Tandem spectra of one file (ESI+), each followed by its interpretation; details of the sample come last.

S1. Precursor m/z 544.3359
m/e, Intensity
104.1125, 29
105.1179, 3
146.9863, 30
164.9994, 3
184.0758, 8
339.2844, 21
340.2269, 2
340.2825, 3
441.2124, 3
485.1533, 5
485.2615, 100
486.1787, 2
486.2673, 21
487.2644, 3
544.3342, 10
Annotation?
C26H52NNaO7P+; most likely C26H52NO7P as [M+Na]+. No structure assigned. Likely class: Glycerophospholipids. Confidence 0.91. Retention 362 s.
Fragment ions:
- 184.0758 C12H10NO+
- 339.2844 C19H40NaO3+
- 485.2615 C23H43NaO7P+ (C3H9N lost)
- 544.3342 C26H52NNaO7P+ precursor

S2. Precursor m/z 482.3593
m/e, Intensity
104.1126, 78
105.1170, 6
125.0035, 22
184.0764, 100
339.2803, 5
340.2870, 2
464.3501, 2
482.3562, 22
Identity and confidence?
The ion is C24H53NO6P+. A better scan would help confirm this. Retention 363 s.

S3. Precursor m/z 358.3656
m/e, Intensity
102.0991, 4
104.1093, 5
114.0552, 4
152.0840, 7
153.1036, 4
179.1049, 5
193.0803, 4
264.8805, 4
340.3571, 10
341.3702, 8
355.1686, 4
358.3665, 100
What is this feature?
The ion is C22H48NO2+. A better scan would help confirm this. Retention 367 s.

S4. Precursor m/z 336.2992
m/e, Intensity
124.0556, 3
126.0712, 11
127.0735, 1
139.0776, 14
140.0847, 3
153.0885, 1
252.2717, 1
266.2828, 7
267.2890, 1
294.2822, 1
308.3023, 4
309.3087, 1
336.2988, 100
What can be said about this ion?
Best ion formula, uncertain: C20H38N3O+. A better scan would help confirm this. Retention 369 s.

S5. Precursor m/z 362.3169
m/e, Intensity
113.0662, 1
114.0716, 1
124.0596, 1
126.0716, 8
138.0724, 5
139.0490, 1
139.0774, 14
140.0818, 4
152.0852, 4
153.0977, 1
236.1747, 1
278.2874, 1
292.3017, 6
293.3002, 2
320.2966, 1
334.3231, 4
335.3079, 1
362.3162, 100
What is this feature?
Best ion formula, uncertain: C20H41N3NaO+. This ion alone may not settle the call. Retention 374 s.

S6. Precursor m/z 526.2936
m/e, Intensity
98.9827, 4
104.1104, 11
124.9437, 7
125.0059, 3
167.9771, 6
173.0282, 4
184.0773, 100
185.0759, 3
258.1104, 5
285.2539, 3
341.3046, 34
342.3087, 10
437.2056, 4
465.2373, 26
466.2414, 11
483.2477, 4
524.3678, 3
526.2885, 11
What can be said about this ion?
Best ion formula, uncertain: C24H47NO9P+. What was isolated is the M+2 isotope of that ion. Retention 381 s.

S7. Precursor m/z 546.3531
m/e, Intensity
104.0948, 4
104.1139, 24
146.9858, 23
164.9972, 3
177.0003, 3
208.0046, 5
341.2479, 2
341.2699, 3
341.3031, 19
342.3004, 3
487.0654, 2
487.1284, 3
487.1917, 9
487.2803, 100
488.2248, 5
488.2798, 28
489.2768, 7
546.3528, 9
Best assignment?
A weak lead: LPC 18:0, C26H54NO7P, [M+Na]+. Confidence 0.51. Retention 383 s.
Fragment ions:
- 341.3031 C21H41O3+
- 487.2803 C23H45NaO7P+ (C3H9N lost)
- 546.3528 C26H54NNaO7P+ precursor

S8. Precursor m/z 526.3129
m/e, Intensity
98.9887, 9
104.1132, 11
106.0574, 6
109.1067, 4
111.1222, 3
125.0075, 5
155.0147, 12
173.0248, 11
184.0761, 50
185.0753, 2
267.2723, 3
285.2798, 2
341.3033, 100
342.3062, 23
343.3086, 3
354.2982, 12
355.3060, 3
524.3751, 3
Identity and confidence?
A weak lead: LPS 18:0, C24H48NO9P, [M+H]+. Confidence 0.56. Retention 389 s.
Fragment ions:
- 125.0075 C2H5O6+
- 184.0761 C12H10NO+
- 341.3033 C21H41O3+
- 354.2982 C21H40NO3+

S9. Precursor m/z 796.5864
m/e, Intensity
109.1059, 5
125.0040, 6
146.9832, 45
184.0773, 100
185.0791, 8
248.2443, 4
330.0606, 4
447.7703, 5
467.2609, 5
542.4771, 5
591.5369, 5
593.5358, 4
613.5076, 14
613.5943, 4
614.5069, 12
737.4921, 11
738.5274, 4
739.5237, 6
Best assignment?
The ion is C45H83NO8P+. Retention 403 s.

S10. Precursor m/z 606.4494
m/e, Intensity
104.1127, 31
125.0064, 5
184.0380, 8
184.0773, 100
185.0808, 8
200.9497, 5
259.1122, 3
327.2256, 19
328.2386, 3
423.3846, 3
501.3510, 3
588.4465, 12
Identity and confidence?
The ion is C32H65NO7P+. This ion alone may not settle the call. Retention 457 s.

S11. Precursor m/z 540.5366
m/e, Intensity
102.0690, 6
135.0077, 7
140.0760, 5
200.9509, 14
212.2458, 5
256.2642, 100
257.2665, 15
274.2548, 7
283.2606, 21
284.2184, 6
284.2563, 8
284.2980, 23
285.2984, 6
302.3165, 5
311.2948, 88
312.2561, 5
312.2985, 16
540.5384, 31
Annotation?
Best ion formula, uncertain: C34H70NO3+. A better scan would help confirm this. Confidence 0.76. Retention 471 s.
Fragment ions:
- 256.2642 C16H34NO+
- 274.2548 C19H32N+
- 283.2606 C18H35O2+
- 284.2563 C17H34NO2+
- 311.2948 C20H39O2+
- 540.5384 C34H70NO3+ precursor

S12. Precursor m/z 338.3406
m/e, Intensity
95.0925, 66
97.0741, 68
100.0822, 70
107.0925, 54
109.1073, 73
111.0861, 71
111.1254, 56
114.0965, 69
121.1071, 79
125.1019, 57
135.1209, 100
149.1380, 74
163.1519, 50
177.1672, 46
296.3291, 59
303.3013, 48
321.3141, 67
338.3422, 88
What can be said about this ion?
Best ion formula, uncertain: C22H44NO+. Some main peaks are unassigned, so the spectrum may be mixed. Retention 495 s.

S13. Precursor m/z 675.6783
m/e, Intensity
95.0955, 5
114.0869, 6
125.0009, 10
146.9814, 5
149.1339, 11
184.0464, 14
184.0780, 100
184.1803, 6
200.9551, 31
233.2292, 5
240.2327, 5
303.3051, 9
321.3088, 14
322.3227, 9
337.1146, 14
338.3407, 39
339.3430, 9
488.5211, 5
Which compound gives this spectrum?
Best ion formula, uncertain: C44H87N2O2+. A better scan would help confirm this. Some main peaks are unassigned, so the spectrum may be mixed. Retention 496 s.

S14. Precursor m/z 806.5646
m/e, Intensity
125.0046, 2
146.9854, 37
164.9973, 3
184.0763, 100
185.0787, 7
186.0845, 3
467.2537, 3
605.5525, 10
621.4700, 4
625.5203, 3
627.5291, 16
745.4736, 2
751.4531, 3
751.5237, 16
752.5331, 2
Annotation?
C46H81NO8P+; most likely C46H80NO8P as [M+H]+. No structure assigned. Likely class: Glycerophospholipids. A better scan would help confirm this. Confidence 0.78. Retention 497 s.
Fragment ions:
- 146.9854 C4H4O4P+
- 184.0763 C12H10NO+
- 605.5525 C39H73O4+
- 751.5237 C43H76O8P+ (C3H5N lost)

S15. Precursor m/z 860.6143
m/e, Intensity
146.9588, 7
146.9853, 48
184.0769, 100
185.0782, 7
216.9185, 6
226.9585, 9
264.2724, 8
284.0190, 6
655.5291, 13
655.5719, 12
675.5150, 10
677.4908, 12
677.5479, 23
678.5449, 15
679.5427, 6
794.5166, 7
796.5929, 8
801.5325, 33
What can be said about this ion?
Likely the lipid PC 42:7 (C50H86NO8P, [M+H]+). Confidence 0.76. Retention 499 s.
Fragment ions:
- 146.9853 C4H4O4P+
- 184.0769 C12H10NO+
- 677.4908 C40H70O6P+
- 796.5929 C49H83NO5P+ (CH2O2 + H2O lost)

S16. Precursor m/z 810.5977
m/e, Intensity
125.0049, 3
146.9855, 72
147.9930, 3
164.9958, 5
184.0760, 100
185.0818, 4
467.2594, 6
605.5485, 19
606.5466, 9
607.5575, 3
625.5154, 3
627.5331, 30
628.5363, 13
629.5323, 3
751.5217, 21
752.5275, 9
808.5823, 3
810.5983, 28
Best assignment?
C46H85NO8P+; most likely C46H84NO8P as [M+H]+. No structure assigned. Likely class: Glycerophospholipids. A better scan would help confirm this. Confidence 0.87. Retention 502 s.
Fragment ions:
- 164.9958 C4H6O5P+
- 184.0760 C12H10NO+
- 605.5485 C39H73O4+
- 606.5466 C38H72NO4+
- 627.5331 C41H71O4+
- 751.5217 C43H76O8P+ (C3H9N lost)
- 810.5983 C46H85NO8P+ precursor

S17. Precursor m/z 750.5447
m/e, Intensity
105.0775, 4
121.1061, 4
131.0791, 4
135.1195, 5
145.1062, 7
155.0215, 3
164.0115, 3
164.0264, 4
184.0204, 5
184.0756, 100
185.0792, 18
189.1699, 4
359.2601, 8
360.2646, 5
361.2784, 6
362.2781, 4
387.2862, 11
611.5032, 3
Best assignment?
Best ion formula, uncertain: C43H77NO7P+. A better scan would help confirm this. Confidence 0.74. Retention 504 s.
Fragment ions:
- 184.0756 C12H10NO+
- 387.2862 C25H39O3+

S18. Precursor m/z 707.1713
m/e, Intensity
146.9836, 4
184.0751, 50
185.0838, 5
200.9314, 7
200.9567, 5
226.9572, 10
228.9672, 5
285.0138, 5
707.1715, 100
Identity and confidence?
Reads as siloxane background ion. A better scan would help confirm this. Confidence 0.93. Retention 512 s.

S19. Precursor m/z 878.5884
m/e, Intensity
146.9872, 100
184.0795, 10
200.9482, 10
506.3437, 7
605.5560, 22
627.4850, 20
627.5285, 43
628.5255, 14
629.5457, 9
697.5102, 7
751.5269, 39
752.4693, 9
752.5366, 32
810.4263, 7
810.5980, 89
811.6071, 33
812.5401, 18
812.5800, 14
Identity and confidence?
Best ion formula, uncertain: C47H86NNaO10P+. This ion alone may not settle the call. Confidence 0.79. Retention 520 s.
Fragment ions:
- 184.0795 C5H14NO6+

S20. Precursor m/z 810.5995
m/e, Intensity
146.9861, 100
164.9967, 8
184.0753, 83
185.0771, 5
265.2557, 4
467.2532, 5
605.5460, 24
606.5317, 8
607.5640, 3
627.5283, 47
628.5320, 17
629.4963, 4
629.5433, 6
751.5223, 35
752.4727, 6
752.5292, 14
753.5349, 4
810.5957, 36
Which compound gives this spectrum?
C46H85NO8P+; most likely C46H84NO8P as [M+H]+. No structure assigned. Likely class: Glycerophospholipids. A better scan would help confirm this. Confidence 0.78. Retention 533 s.
Fragment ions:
- 184.0753 C12H10NO+
- 467.2532 C25H40O6P+
- 751.5223 C43H76O8P+ (C3H9N lost)
- 810.5957 C46H85NO8P+ precursor

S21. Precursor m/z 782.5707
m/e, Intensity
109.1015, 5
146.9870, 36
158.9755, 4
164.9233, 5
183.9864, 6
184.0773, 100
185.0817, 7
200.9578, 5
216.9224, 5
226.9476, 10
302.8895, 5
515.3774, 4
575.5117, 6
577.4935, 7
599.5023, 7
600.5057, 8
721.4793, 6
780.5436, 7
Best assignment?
Best ion formula, uncertain: C44H81NO8P+. A better scan would help confirm this. Retention 552 s.

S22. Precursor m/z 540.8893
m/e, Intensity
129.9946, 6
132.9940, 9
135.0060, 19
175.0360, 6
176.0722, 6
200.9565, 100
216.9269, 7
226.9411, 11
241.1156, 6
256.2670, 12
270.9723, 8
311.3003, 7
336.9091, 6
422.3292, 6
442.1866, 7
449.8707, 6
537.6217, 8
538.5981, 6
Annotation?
Reads as inorganic or metal-containing ion. A better scan would help confirm this. Confidence 0.75. Retention 556 s.

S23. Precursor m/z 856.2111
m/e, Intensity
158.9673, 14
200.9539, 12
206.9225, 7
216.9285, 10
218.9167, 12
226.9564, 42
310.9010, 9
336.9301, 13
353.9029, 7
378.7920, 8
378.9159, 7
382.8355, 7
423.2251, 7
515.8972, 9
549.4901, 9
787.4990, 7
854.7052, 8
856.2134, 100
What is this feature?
Best ion formula, uncertain: C42H40NaO18+. What was isolated is the M+1 isotope of that ion. Retention 557 s.

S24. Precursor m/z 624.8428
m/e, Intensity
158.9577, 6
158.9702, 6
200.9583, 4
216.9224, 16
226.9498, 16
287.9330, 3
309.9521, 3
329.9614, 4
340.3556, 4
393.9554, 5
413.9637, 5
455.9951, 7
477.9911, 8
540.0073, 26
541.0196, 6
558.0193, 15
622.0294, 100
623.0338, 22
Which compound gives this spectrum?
Reads as inorganic or metal-containing ion. A better scan would help confirm this. Confidence 0.78. Retention 566 s.

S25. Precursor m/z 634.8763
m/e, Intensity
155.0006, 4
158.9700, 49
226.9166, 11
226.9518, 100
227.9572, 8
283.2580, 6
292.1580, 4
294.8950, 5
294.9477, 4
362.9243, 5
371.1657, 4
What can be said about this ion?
Reads as inorganic or metal-containing ion. Confidence 0.80. Retention 572 s.

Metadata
Source given for the study: animalia
Instrument: maXis
Preparation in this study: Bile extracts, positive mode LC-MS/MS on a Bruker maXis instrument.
Method: positive mode LC-MS/MS, maXis
Material: bile
Title: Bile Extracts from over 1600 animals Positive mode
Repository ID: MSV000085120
